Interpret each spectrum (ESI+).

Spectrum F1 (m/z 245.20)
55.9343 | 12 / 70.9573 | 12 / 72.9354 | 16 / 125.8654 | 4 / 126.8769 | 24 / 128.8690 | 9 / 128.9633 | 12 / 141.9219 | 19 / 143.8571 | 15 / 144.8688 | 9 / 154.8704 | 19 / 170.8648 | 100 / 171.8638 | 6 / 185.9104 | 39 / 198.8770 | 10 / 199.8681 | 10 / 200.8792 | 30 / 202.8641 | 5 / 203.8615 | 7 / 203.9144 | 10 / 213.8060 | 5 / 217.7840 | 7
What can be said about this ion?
Reads as inorganic or metal-containing ion. Estimated probability 0.80. RT 19.7 min.

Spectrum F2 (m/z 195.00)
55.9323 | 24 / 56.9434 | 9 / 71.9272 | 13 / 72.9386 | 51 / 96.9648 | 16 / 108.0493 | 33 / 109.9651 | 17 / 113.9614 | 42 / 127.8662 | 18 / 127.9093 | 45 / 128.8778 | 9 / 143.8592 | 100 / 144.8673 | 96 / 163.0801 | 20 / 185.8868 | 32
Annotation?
Reads as inorganic or metal-containing ion. A better scan would help confirm this. Estimated probability 0.78. RT 19.7 min.

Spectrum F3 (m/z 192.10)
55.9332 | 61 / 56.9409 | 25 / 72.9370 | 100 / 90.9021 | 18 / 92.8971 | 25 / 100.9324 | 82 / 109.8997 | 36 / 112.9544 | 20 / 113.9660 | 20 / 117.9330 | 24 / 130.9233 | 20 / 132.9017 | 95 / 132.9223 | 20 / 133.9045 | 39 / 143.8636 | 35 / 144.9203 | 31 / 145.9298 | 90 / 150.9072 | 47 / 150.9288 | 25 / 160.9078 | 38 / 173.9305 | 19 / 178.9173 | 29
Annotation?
Reads as inorganic or metal-containing ion. Estimated probability 0.80. RT 19.7 min.

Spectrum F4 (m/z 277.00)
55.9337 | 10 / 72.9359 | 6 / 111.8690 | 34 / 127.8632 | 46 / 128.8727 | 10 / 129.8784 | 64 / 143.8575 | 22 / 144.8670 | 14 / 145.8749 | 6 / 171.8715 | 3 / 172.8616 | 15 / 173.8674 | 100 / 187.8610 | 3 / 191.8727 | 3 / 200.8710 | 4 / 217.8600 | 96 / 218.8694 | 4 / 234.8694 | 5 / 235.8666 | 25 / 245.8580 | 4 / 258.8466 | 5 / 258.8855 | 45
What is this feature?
Reads as inorganic or metal-containing ion. Estimated probability 0.80. RT 19.7 min.

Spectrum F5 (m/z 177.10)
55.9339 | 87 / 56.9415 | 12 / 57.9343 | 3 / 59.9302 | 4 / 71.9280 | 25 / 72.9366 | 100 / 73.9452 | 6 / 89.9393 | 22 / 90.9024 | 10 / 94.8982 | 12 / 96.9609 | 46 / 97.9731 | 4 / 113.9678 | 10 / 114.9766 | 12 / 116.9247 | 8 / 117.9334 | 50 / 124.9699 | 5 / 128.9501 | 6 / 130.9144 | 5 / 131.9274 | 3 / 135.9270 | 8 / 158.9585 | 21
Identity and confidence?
Reads as inorganic or metal-containing ion. Estimated probability 0.80. RT 19.7 min.

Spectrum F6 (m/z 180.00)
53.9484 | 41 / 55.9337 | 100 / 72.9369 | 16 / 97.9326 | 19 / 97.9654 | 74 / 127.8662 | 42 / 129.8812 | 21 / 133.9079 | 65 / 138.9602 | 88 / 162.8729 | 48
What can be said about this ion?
Reads as inorganic or metal-containing ion. Estimated probability 0.80. RT 19.7 min.

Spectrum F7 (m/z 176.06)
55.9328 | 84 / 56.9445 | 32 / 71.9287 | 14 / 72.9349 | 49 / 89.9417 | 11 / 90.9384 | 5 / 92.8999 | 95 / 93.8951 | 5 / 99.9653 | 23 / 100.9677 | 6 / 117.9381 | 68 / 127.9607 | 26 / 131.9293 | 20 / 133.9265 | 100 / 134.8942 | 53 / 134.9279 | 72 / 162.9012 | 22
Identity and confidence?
Reads as inorganic or metal-containing ion. Estimated probability 0.80. RT 19.7 min.

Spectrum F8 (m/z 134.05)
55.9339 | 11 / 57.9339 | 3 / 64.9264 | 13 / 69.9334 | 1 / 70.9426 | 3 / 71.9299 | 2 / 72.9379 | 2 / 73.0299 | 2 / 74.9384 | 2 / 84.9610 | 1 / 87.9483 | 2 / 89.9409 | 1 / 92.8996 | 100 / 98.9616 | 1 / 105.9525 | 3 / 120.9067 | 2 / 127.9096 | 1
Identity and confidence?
Reads as inorganic or metal-containing ion. Estimated probability 0.80. RT 19.7 min.

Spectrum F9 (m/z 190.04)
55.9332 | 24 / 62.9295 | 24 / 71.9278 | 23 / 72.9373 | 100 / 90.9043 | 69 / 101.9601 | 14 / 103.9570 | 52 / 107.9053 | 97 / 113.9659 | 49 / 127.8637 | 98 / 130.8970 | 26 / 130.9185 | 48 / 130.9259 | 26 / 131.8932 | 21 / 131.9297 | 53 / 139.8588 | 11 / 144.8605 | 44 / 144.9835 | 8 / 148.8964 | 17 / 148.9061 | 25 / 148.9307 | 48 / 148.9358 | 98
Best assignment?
Reads as inorganic or metal-containing ion. Estimated probability 0.80. RT 19.7 min.

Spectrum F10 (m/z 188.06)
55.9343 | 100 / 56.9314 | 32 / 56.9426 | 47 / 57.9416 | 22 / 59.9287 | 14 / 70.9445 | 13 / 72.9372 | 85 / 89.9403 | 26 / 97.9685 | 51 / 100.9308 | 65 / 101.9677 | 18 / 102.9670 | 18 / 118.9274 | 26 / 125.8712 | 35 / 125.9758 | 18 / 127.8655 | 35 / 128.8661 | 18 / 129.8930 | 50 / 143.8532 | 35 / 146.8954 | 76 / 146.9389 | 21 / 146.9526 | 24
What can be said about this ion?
Reads as inorganic or metal-containing ion. A better scan would help confirm this. Estimated probability 0.78. RT 19.7 min.

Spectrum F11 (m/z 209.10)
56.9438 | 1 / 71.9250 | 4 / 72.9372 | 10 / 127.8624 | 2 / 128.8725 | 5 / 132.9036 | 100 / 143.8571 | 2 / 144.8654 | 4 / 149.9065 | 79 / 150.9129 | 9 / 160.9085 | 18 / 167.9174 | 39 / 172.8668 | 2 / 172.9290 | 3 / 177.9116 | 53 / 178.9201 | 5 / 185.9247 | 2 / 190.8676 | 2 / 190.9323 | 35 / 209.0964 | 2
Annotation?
Reads as inorganic or metal-containing ion. Estimated probability 0.80. RT 19.7 min.

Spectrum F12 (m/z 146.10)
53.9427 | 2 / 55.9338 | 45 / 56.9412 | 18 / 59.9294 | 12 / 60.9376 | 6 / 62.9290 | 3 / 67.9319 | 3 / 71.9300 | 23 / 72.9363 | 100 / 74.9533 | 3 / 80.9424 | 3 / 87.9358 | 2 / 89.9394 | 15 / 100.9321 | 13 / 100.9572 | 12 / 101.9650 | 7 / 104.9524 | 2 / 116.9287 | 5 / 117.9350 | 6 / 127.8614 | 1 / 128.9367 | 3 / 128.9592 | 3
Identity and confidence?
Reads as inorganic or metal-containing ion. Estimated probability 0.80. RT 19.7 min.

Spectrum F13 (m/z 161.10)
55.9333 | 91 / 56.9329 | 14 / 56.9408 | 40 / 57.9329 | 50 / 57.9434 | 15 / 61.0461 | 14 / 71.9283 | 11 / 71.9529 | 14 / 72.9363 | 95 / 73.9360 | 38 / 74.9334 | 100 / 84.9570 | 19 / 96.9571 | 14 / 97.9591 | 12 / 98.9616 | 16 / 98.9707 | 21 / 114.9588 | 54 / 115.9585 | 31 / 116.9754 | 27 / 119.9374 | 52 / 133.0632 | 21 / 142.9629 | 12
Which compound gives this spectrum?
Reads as inorganic or metal-containing ion. Estimated probability 0.80. RT 19.7 min.

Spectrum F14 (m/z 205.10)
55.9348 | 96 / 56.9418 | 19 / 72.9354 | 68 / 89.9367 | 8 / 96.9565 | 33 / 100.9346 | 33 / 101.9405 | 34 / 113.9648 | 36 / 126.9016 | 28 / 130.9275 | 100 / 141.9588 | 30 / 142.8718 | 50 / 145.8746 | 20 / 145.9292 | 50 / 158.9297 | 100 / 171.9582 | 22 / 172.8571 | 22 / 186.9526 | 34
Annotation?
Reads as inorganic or metal-containing ion. A better scan would help confirm this. Estimated probability 0.78. RT 19.7 min.

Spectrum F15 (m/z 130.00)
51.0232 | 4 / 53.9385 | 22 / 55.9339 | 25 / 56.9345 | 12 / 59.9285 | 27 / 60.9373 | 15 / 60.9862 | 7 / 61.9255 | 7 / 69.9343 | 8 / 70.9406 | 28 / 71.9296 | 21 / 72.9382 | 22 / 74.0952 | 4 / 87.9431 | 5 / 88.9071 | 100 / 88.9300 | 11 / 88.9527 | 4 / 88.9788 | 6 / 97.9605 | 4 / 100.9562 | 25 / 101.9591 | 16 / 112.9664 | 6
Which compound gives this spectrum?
Reads as inorganic or metal-containing ion. Estimated probability 0.80. RT 19.7 min.

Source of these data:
Organism or sample type: Mus musculus
Acquired on: ABI Sciex 5600 TripleTOF
Treatment: PCB126
Material: serum
Genotype: wild type
Run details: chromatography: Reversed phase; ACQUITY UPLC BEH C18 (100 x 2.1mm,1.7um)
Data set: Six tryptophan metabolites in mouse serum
